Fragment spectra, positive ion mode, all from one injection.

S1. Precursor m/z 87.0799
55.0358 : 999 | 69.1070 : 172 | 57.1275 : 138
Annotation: Composition C5H11O+; not identified further. A better scan would help confirm this. Much of the strong signal is not assigned to this ion. Retention time: 722 s.

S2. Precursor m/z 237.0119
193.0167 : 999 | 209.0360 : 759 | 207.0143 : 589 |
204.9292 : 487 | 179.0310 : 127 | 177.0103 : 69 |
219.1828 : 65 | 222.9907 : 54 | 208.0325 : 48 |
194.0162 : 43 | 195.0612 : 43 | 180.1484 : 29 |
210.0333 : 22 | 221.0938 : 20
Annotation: Reads as inorganic or metal-containing ion. A better scan would help confirm this. Retention time: 723 s.

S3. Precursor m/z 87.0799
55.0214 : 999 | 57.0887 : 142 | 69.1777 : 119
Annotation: Best ion formula, uncertain: C5H11O+. A better scan would help confirm this. Much of the strong signal is not assigned to this ion. Retention time: 725 s.

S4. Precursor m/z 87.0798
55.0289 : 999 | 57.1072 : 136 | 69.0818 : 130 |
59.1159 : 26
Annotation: Best ion formula, uncertain: C5H11O+. A better scan would help confirm this. Much of the strong signal is not assigned to this ion. Retention time: 727 s.

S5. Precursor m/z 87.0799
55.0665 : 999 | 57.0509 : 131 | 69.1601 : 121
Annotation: Composition C5H11O+; not identified further. A better scan would help confirm this. Much of the strong signal is not assigned to this ion. Retention time: 730 s.

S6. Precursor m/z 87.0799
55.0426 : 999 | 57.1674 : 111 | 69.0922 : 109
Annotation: Composition C5H11O+; not identified further. A better scan would help confirm this. Much of the strong signal is not assigned to this ion. Retention time: 731 s.

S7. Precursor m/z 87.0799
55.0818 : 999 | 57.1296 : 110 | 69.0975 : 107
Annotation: Best ion formula, uncertain: C5H11O+. A better scan would help confirm this. Much of the strong signal is not assigned to this ion. Retention time: 733 s.

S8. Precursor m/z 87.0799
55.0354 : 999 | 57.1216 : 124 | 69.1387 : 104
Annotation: Best ion formula, uncertain: C5H11O+. A better scan would help confirm this. Much of the strong signal is not assigned to this ion. Retention time: 747 s.

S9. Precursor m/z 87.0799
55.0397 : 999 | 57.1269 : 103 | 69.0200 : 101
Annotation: Best ion formula, uncertain: C5H11O+. A better scan would help confirm this. Much of the strong signal is not assigned to this ion. Retention time: 749 s.

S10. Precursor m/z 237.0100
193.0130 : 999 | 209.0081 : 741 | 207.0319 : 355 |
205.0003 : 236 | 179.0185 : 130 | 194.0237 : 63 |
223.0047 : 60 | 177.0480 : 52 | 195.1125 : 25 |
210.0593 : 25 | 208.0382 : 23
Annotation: Reads as inorganic or metal-containing ion. A better scan would help confirm this. Retention time: 760 s.

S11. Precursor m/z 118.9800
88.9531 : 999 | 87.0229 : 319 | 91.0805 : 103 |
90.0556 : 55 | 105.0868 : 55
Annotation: Reads as inorganic or metal-containing ion. A better scan would help confirm this. Retention time: 765 s.

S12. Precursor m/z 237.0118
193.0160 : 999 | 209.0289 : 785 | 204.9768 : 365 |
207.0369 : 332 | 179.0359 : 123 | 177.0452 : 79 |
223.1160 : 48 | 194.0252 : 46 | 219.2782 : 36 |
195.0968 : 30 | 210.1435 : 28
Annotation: Reads as inorganic or metal-containing ion. A better scan would help confirm this. Retention time: 784 s.

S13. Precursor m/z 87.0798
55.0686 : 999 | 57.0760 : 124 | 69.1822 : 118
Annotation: Best ion formula, uncertain: C5H11O+. A better scan would help confirm this. Much of the strong signal is not assigned to this ion. Retention time: 788 s.

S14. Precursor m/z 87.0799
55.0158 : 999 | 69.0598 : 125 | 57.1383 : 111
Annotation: Best ion formula, uncertain: C5H11O+. A better scan would help confirm this. Much of the strong signal is not assigned to this ion. Retention time: 793 s.

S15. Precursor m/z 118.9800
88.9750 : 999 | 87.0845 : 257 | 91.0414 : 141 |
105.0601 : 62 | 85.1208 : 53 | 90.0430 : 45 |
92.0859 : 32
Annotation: Reads as inorganic or metal-containing ion. A better scan would help confirm this. Retention time: 794 s.

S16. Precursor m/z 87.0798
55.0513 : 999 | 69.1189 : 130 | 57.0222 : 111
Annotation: Composition C5H11O+; not identified further. A better scan would help confirm this. Much of the strong signal is not assigned to this ion. Retention time: 799 s.

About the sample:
Organism: Homo sapiens
Acquired on: LTQ Orbitrap Velos (Thermo Scientific)
Sample metadata: material: maternal plasma
Title: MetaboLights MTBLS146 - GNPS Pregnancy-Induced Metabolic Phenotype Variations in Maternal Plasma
Keywords: Homo sapiens
